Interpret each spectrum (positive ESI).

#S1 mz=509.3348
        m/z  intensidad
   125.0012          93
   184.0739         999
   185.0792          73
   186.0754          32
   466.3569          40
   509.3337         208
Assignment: Best ion formula, uncertain: C24H50N2O7P+. A better scan would help confirm this. Estimated probability 0.72. Retention time: 7.2 min.
Possible structures for C24H49N2O7P [M+H]+ (probability): CCCCCCCCCCCCCCCC(=O)NC(COP(=O)([O-])OCC[N+](C)(C)C)C(=O)O, p=0.25; not listed, p=0.75
Assigned peaks: 509.3337 = C24H50N2O7P+ (precursor); 184.0739 = C5H15NO4P+

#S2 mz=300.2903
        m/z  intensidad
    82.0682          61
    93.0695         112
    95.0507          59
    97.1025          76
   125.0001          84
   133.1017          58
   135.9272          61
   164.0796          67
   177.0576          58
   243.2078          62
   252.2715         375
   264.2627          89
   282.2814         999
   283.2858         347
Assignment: Ion formula C18H38NO2+; adduct and structure open. Retention time: 7.2 min.

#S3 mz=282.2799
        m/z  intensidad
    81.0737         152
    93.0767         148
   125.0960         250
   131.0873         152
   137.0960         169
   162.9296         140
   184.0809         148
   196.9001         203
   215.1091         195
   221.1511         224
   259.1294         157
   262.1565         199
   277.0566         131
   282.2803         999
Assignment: Ion formula C18H36NO+; adduct and structure open. A better scan would help confirm this. Some main peaks are unassigned, so the spectrum may be mixed. Retention time: 7.3 min.

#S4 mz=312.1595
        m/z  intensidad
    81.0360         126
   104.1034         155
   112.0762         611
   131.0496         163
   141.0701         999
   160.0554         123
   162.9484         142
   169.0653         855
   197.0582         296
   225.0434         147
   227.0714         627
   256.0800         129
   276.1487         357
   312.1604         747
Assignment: [M+H]+ of C19H21NO3, probably Piperettine, O=C(C=CC=CC=Cc1ccc2c(c1)OCO2)N1CCCCC1. Estimated probability 0.71. Retention time: 7.3 min.
Possible structures for C19H21NO3 [M+H]+ (probability): Piperettine, O=C(C=CC=CC=Cc1ccc2c(c1)OCO2)N1CCCCC1, p=0.71; not listed, p=0.29
Assigned peaks: 312.1604 = C19H22NO3+ (precursor); 169.0653 = C12H9O+ (C7H13NO2 lost); 141.0701 = C11H9+ (C8H13NO3 lost); 131.0496 = C9H7O+ (C10H15NO2 lost); 112.0762 = C6H10NO+ from *C(=O)N1CCCCC1

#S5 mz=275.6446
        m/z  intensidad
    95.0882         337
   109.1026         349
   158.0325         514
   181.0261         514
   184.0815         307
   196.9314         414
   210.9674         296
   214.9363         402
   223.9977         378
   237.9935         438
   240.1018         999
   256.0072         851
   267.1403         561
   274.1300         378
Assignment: No confident match or formula. Retention time: 7.3 min.

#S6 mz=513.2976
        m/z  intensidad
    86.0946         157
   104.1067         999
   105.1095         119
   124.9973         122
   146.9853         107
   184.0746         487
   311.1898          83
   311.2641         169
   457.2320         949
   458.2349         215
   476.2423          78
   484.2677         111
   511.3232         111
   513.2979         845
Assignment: Small ions: 104.1067 C5H14NO+. Often a marker: 104.1067 (choline); isomers are possible. Retention time: 7.3 min.

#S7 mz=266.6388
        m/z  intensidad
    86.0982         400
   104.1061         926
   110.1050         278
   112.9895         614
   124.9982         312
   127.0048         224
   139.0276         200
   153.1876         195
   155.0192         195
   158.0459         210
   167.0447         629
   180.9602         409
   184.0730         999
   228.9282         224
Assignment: No annotation. Retention time: 7.3 min.

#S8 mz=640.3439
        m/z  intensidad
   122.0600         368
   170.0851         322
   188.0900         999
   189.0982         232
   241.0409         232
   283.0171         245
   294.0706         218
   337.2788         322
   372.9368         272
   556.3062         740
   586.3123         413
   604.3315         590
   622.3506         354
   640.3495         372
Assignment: Best ion formula, uncertain: C29H55NO12P+. A better scan would help confirm this. Retention time: 7.4 min.

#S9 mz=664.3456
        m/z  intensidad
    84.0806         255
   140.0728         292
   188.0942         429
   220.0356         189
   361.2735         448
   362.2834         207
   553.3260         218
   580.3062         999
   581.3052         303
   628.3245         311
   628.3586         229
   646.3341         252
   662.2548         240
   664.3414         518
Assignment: Mass differences fit H2O to 646.3341, 2 H2O to 628.3245. Small ions: 84.0806 C5H10N+. Often a marker: 84.0806 (lysine or pipecolate immonium); isomers are possible. Retention time: 7.4 min.

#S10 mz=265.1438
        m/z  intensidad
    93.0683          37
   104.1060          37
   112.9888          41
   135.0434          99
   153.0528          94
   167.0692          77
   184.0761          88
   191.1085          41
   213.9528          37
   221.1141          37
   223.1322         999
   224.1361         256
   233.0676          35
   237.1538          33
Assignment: Ion C15H21O4+, likely [M+H]+ of C15H20O4; structure open. A better scan would help confirm this. Estimated probability 0.85. Retention time: 7.4 min.
Assigned peaks: 223.1322 = C13H19O3+ (C2H2O lost); 135.0434 = C8H7O2+ (C7H14O2 lost)

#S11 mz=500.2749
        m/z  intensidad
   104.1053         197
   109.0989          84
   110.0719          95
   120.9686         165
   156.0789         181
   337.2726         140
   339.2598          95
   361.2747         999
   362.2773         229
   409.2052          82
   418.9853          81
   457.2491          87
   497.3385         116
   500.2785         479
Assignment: Ion C23H44NNaO7P+, likely [M+Na]+ of C23H44NO7P; structure open. Likely class: Glycerophospholipids. A better scan would help confirm this. Estimated probability 0.90. Retention time: 7.4 min.
Assigned peaks: 500.2785 = C23H44NNaO7P+ (precursor); 120.9686 = C2H2O4P+

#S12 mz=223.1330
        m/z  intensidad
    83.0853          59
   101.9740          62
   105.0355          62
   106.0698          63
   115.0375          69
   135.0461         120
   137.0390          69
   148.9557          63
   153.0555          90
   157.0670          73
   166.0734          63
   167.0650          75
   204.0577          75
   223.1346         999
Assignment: Small ions: 83.0853 C6H11+. Retention time: 7.4 min.

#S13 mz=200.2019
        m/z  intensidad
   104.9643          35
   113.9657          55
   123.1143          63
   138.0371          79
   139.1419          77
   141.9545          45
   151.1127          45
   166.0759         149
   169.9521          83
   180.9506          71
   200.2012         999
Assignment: Best ion formula, uncertain: C12H26NO+. A better scan would help confirm this. Retention time: 7.4 min.

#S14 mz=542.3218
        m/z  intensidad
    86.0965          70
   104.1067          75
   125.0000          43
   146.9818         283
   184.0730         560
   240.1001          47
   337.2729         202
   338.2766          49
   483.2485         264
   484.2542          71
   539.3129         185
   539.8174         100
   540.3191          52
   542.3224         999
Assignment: Best ion formula, uncertain: C26H50NNaO7P+. Likely class: Glycerophospholipids. Estimated probability 0.87. Retention time: 7.4 min.
Assigned peaks: 483.2485 = C23H41NaO7P+ (C3H9N lost); 337.2729 = C21H37O3+; 146.9818 = C2H5NaO4P+; 104.1067 = C5H14NO+; 86.0965 = C5H12N+

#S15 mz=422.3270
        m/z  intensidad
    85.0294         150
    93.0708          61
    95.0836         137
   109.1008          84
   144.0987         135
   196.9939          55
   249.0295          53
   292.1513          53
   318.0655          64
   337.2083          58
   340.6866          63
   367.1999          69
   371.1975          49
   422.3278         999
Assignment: Best ion formula, uncertain: C25H44NO4+. Retention time: 7.5 min.

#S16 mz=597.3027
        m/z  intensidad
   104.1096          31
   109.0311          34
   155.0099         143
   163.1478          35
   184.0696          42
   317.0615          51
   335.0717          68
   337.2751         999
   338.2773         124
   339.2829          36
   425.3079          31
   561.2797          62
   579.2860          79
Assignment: A weak lead: LPI 18:2, C27H49O12P, [M+H]+. A better scan would help confirm this. Estimated probability 0.69. Retention time: 7.5 min.
Assigned peaks: 337.2751 = C21H37O3+; 155.0099 = C3H8O5P+

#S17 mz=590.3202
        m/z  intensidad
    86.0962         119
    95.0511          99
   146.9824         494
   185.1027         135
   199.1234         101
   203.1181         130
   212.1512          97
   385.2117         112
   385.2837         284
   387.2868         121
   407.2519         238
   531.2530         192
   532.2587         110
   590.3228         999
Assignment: Probably LPC 22:6, C30H50NO7P, as [M+Na]+. A better scan would help confirm this. Estimated probability 0.73. Retention time: 7.5 min.
Assigned peaks: 590.3228 = C30H50NNaO7P+ (precursor); 407.2519 = C18H41NaO6P+ (C12H9NO lost); 387.2868 = C23H40NaO3+; 385.2837 = C20H43NaO3P+; 385.2117 = C18H35NaO5P+; 146.9824 = C2H5NaO4P+; 86.0962 = C5H12N+

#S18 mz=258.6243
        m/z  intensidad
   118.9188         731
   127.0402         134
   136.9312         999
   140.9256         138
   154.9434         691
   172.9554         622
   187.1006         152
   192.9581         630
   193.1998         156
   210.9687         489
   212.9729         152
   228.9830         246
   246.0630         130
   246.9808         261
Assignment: Likely inorganic or metal-containing ion. Estimated probability 0.80. Retention time: 7.5 min.

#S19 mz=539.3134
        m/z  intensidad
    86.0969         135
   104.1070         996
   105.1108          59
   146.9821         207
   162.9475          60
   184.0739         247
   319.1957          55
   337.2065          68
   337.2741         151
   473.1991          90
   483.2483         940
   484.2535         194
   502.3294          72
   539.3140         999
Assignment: Small ions: 104.1070 C5H14NO+, 86.0969 C5H12N+. Often a marker: 104.1070 (choline); isomers are possible. Retention time: 7.6 min.

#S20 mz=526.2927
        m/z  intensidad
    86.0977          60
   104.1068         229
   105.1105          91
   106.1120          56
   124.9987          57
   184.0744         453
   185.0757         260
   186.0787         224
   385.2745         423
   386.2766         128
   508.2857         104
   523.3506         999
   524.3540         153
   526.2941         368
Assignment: Ion formula C27H45NO7P+; adduct and structure open. A better scan would help confirm this. Retention time: 7.6 min.

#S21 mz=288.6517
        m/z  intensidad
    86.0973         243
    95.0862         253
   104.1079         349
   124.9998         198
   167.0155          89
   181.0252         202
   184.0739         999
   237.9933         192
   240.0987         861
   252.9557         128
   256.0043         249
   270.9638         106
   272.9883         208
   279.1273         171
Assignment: Unknown. Retention time: 7.6 min.

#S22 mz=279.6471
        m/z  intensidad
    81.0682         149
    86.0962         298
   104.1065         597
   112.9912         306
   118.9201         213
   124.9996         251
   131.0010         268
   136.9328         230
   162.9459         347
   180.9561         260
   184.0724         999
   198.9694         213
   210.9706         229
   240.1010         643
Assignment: Unassigned. Retention time: 7.6 min.

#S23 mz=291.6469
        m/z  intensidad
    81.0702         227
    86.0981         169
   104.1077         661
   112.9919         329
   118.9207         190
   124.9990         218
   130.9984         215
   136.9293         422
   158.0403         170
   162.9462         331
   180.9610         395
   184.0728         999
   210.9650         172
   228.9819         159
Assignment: Small ions: 81.0702 C6H9+. Retention time: 7.6 min.

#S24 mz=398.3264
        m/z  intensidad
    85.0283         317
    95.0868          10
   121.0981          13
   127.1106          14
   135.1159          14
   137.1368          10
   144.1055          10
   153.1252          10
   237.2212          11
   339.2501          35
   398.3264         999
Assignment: Ion formula C23H44NO4+; adduct and structure open. A better scan would help confirm this. Estimated probability 0.97. Retention time: 7.6 min.
Assigned peaks: 398.3264 = C23H44NO4+ (precursor); 135.1159 = C10H15+; 85.0283 = C4H5O2+

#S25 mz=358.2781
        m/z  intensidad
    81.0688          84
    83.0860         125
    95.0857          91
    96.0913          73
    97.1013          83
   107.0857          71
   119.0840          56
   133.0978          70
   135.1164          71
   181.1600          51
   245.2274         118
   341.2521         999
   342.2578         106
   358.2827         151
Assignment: Best ion formula, uncertain: C20H40NO2S+. A better scan would help confirm this. Estimated probability 0.87. Retention time: 7.7 min.
Assigned peaks: 341.2521 = C20H37O2S+ (NH3 lost); 245.2274 = C18H29+ (C2H11NO2S lost); 135.1164 = C10H15+; 107.0857 = C8H11+; 97.1013 = C7H13+; 95.0857 = C7H11+; 83.0860 = C6H11+

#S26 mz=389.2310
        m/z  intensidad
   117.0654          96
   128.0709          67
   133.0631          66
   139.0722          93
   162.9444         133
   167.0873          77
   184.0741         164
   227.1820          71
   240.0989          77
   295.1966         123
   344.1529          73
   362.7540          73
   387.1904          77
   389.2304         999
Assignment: Small ions: 128.0709 C6H10NO2+, 117.0654 C4H9N2O2+. Retention time: 7.7 min.

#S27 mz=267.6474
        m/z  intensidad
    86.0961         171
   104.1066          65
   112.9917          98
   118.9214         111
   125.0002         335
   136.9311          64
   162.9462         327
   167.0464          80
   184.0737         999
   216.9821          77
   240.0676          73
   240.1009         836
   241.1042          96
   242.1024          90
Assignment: No confident match or formula. Retention time: 7.7 min.

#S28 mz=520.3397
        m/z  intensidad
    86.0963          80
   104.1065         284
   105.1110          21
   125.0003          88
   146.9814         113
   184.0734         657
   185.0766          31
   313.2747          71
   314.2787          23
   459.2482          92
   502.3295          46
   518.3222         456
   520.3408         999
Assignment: A weak lead: LPC 18:2, C26H50NO7P, [M+H]+. Estimated probability 0.53. Retention time: 7.7 min.
Assigned peaks: 520.3408 = C26H51NO7P+ (precursor); 502.3295 = C26H49NO6P+ (H2O lost); 313.2747 = C19H37O3+; 184.0734 = C5H15NO4P+; 125.0003 = C2H6O4P+; 104.1065 = C5H14NO+; 86.0963 = C5H12N+

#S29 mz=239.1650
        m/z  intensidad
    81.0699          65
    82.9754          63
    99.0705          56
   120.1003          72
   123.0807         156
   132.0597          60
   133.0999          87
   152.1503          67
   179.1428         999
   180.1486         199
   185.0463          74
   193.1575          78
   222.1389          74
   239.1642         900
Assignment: [M+H]+ of C14H22O3; a weak lead is 3,4-Dimethyl-5-pentyl-2-furanpropanoic acid, CCCCCc1oc(CCC(=O)O)c(C)c1C or something close to it. A better scan would help confirm this. Estimated probability 0.52. Retention time: 7.8 min.
Possible structures for C14H22O3 [M+H]+ (probability): 3,4-Dimethyl-5-pentyl-2-furanpropanoic acid, CCCCCc1oc(CCC(=O)O)c(C)c1C, p=0.39; not listed, p=0.61
Assigned peaks: 239.1642 = C14H23O3+ (precursor); 179.1428 = C12H19O+ (C2H4O2 lost); 123.0807 = C8H11O+ (C6H12O2 lost); 81.0699 = C6H9+ (C8H14O3 lost)

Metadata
Sample origin: Homo sapiens
MS platform: maXis 4G
Preparation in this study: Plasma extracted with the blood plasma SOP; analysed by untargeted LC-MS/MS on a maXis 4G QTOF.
Material: blood plasma
Clinical group: healthy
Project: Nobel twin study blood plasma
Tags: blood, serum, twins, NAFLD, Cirrhosis
